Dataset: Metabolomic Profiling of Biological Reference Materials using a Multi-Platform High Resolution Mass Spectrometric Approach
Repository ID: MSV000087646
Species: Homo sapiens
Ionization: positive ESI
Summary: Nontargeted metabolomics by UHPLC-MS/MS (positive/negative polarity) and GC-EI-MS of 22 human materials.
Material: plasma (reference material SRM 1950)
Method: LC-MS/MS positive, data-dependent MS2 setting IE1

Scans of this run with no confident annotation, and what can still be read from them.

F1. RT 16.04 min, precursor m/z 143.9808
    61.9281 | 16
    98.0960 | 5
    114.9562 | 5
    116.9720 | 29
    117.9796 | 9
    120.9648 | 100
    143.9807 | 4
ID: Reads as inorganic or metal-containing ion. (p = 0.80)

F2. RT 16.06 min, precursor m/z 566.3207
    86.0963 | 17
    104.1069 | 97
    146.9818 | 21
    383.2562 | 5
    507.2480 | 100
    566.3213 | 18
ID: Probably LPC 20:4, C28H50NO7P, as [M+Na]+. (p = 0.89).
Fragment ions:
86.0963 = C5H12N+
104.1069 = C5H14NO+
146.9818 = C2H5NaO4P+
507.2480 = C25H41NaO7P+ loss of C3H9N
566.3213 = C28H50NNaO7P+ (precursor)

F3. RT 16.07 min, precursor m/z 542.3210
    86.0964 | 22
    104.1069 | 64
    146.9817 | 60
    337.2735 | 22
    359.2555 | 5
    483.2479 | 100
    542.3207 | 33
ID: Likely formula C26H50NO7P ([M+Na]+, ion C26H50NNaO7P+). Likely class: Glycerophospholipids. (p = 0.96).
Fragment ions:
86.0964 = C5H12N+
104.1069 = C5H14NO+
146.9817 = C2H5NaO4P+
337.2735 = C21H37O3+
359.2555 = C21H36NaO3+
483.2479 = C23H41NaO7P+ loss of C3H9N
542.3207 = C26H50NNaO7P+ (precursor)

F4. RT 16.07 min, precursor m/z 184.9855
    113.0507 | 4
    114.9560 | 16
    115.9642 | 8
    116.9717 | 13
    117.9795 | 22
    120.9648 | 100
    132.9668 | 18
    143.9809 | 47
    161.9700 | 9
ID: Reads as inorganic or metal-containing ion. (p = 0.80)

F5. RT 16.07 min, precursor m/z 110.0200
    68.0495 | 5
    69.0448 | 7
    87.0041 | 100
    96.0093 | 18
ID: Likely magnesium adduct ion: MgC2H4N3O+. A better scan would help confirm this. (p = 0.90)

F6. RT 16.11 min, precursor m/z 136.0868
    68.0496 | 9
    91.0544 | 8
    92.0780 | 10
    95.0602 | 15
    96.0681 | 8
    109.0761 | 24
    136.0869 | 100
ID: Ion formula C7H10N3+; adduct and structure open. A better scan would help confirm this. (p = 0.98).
Fragment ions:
68.0496 = C4H6N+ loss of C3H4N2
95.0602 = C5H7N2+ loss of C2H3N
109.0761 = C6H9N2+ loss of HCN
136.0869 = C7H10N3+ (precursor)

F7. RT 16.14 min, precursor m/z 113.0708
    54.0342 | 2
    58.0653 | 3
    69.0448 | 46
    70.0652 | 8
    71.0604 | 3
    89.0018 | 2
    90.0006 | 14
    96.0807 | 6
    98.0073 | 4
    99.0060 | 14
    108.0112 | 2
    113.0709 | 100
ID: Likely formula C5H8N2O ([M+H]+, ion C5H9N2O+). (p = 0.88).
Ranked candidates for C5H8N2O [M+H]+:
OCCn1ccnc1 45%
not listed 55%
Fragment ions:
54.0342 = C3H4N+ loss of C2H5NO
58.0653 = C3H8N+ loss of C2HNO
69.0448 = C3H5N2+ loss of C2H4O
70.0652 = C4H8N+ loss of HNCO
71.0604 = C3H7N2+ loss of C2H2O
113.0709 = C5H9N2O+ (precursor)

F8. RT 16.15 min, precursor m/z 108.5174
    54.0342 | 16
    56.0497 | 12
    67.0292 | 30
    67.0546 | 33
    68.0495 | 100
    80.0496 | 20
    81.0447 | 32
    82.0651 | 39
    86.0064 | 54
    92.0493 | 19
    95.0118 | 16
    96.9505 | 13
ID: Unassigned.

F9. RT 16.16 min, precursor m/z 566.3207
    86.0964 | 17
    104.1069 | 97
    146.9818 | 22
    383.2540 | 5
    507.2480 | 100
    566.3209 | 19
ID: Probably LPC 20:4, C28H50NO7P, as [M+Na]+. (p = 0.89).
Fragment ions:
86.0964 = C5H12N+
104.1069 = C5H14NO+
146.9818 = C2H5NaO4P+
507.2480 = C25H41NaO7P+ loss of C3H9N
566.3209 = C28H50NNaO7P+ (precursor)

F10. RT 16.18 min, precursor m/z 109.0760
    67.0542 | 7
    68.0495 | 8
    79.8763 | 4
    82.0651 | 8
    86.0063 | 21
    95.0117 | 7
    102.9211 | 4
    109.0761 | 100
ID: Ion formula C6H9N2+; adduct and structure open.

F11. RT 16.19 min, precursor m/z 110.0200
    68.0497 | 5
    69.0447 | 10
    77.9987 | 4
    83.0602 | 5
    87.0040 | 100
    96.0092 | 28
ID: Likely magnesium adduct ion: MgC2H4N3O+. A better scan would help confirm this. (p = 0.90)

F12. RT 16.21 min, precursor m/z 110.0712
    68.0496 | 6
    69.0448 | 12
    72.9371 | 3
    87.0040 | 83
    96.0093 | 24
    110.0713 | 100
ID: Likely formula C5H7N3 ([M+H]+, ion C5H8N3+).

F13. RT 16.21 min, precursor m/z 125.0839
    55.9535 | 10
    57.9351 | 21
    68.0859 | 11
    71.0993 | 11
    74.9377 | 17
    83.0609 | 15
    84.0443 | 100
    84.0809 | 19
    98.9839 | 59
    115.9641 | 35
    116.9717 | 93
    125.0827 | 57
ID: Fragments with one fitting formula: 84.0809 C5H10N+, 84.0443 C4H6NO+.

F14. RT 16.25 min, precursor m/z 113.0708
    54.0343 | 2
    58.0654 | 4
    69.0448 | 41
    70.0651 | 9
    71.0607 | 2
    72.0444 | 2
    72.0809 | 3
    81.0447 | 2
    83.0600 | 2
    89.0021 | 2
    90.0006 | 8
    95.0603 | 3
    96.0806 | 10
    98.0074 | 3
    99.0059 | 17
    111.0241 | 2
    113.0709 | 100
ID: Likely formula C5H8N2O ([M+H]+, ion C5H9N2O+). (p = 0.87).
Ranked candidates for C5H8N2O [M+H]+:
OCCn1ccnc1 45%
not listed 55%
Fragment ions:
54.0343 = C3H4N+ loss of C2H5NO
58.0654 = C3H8N+ loss of C2HNO
69.0448 = C3H5N2+ loss of C2H4O
70.0651 = C4H8N+ loss of HNCO
71.0607 = C3H7N2+ loss of C2H2O
72.0444 = C3H6NO+ loss of C2H3N
81.0447 = C4H5N2+ loss of CH4O
83.0600 = C4H7N2+ loss of CH2O
95.0603 = C5H7N2+ loss of H2O
113.0709 = C5H9N2O+ (precursor)

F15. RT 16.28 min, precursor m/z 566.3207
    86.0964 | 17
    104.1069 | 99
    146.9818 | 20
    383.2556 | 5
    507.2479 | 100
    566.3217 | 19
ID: Probably LPC 20:4, C28H50NO7P, as [M+Na]+. (p = 0.89).
Fragment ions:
86.0964 = C5H12N+
104.1069 = C5H14NO+
146.9818 = C2H5NaO4P+
507.2479 = C25H41NaO7P+ loss of C3H9N
566.3217 = C28H50NNaO7P+ (precursor)

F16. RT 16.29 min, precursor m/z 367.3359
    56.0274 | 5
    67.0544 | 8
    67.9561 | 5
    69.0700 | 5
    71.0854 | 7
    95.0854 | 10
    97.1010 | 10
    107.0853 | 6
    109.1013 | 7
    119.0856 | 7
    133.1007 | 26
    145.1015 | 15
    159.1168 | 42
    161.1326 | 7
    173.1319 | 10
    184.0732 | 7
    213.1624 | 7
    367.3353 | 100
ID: Likely formula C27H46O2 ([M+H-2H2O]+, ion C27H43+). Likely class: Steroids and steroid derivatives. (p = 0.89).
Ranked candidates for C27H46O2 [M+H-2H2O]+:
7alpha-Hydroxycholesterol, CC(C)CCCC(C)C1CCC2C3C(O)C=C4CC(O)CCC4(C)C3CCC12C 30%
4beta-hydroxy-cholesterol (LMST01010014), CC(C)CCCC(C)C1CCC2C3CC=C4C(O)C(O)CCC4(C)C3CCC12C 14%
CC(C)CCCC(C)C1CCC2C3CC(O)C4=CC(O)CCC4(C)C3CCC12C 9%
CC(C)CCCC(C)C1CCC2C3C=CC4(O)CC(O)CCC4(C)C3CCC12C 9%
CC(C)CCCC(C)C1CCC2C3CC=C4CC(O)CCC4(C)C3(O)CCC12C 5%
not listed 33%
Fragment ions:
67.0544 = C5H7+
69.0700 = C5H9+
71.0854 = C5H11+
95.0854 = C7H11+
97.1010 = C7H13+
107.0853 = C8H11+
109.1013 = C8H13+
119.0856 = C9H11+
133.1007 = C10H13+
145.1015 = C11H13+
159.1168 = C12H15+
161.1326 = C12H17+
173.1319 = C13H17+
367.3353 = C27H43+ (precursor)

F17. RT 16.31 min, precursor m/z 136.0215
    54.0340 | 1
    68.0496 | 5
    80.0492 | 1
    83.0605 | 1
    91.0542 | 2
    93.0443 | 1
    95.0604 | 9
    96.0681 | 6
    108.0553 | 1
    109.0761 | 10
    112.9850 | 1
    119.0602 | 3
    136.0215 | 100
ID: Tentative composition C7H6NS+.

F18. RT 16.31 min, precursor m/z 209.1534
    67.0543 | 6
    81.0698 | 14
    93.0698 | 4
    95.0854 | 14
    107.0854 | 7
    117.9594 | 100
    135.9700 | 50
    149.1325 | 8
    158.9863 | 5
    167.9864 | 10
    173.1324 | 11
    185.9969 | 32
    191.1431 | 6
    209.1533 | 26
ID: Tentative composition C13H21O2+. Some main peaks are unassigned, so the spectrum may be mixed.

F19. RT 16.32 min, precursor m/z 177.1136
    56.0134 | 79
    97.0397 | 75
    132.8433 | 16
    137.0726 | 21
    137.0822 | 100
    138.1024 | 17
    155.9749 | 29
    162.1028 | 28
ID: Fragments with one fitting formula: 162.1028 C9H12N3+, 137.0822 C6H9N4+.

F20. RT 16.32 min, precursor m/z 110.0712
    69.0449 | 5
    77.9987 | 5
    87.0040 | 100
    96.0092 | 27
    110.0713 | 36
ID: Tentative composition C5H8N3+. A better scan would help confirm this. Some main peaks are unassigned, so the spectrum may be mixed.

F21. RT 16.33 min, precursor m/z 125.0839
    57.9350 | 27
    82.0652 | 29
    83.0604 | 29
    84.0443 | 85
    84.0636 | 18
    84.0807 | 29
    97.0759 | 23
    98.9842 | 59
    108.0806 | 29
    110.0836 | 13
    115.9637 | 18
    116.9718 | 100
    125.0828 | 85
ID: Fragments with one fitting formula: 108.0806 C7H10N+, 97.0759 C5H9N2+, 84.0807 C5H10N+, 84.0443 C4H6NO+, 83.0604 C4H7N2+, 82.0652 C5H8N+.

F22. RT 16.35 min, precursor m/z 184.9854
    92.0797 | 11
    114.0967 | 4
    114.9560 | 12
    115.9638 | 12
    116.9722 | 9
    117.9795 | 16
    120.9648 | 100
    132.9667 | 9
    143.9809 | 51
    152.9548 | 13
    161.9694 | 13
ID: Reads as inorganic or metal-containing ion. (p = 0.80)

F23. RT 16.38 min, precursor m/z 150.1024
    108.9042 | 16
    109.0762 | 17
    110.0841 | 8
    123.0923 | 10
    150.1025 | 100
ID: Tentative composition C8H12N3+. (p = 0.68).
Fragment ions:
109.0762 = C6H9N2+ loss of C2H3N
123.0923 = C7H11N2+ loss of HCN
150.1025 = C8H12N3+ (precursor)

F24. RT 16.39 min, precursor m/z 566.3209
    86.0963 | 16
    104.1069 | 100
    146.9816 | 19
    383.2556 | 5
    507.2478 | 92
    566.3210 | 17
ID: Probably LPC 20:4, C28H50NO7P, as [M+Na]+. (p = 0.89).
Fragment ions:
86.0963 = C5H12N+
104.1069 = C5H14NO+
146.9816 = C2H5NaO4P+
507.2478 = C25H41NaO7P+ loss of C3H9N
566.3210 = C28H50NNaO7P+ (precursor)

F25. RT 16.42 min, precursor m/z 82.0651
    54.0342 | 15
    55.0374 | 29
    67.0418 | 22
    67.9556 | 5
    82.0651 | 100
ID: Likely formula C5H7N ([M+H]+, ion C5H8N+). (p = 0.91).
Fragment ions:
54.0342 = C3H4N+ loss of C2H4
82.0651 = C5H8N+ (precursor)
